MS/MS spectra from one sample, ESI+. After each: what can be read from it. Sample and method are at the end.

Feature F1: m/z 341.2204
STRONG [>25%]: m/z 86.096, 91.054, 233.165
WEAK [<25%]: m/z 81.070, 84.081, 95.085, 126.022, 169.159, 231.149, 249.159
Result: Likely formula C21H28N2O2 ([M+H]+, ion C21H29N2O2+). Elutes at 3.8 min.
Assigned peaks: 249.159 C14H21N2O2+ loss of C7H8; 233.165 C14H21N2O+; 231.149 C14H19N2O+; 169.159 C11H21O+; 95.085 C7H11+; 91.054 C7H7+; 86.096 C5H12N+; 84.081 C5H10N+; 81.070 C6H9+

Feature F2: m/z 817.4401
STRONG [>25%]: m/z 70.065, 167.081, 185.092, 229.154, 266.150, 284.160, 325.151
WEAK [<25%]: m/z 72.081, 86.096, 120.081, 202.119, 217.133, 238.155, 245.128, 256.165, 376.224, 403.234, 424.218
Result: Small ions: 167.081 C8H11N2O2+, 120.081 C8H10N+, 86.096 C5H12N+, 72.081 C4H10N+, 70.065 C4H8N+. Elutes at 3.9 min.

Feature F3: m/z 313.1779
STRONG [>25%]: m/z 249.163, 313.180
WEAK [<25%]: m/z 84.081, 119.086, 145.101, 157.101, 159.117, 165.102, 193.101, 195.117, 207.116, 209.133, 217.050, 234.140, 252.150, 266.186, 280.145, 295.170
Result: Losses from the precursor: CH2O2 + H2O to 249.163. Small ions: 159.117 C12H15+, 157.101 C12H13+, 145.101 C11H13+, 119.086 C9H11+, 84.081 C5H10N+. Elutes at 3.9 min.

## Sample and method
Organism: Nasua nasua
Mass spectrometer: Q Exactive
Preparation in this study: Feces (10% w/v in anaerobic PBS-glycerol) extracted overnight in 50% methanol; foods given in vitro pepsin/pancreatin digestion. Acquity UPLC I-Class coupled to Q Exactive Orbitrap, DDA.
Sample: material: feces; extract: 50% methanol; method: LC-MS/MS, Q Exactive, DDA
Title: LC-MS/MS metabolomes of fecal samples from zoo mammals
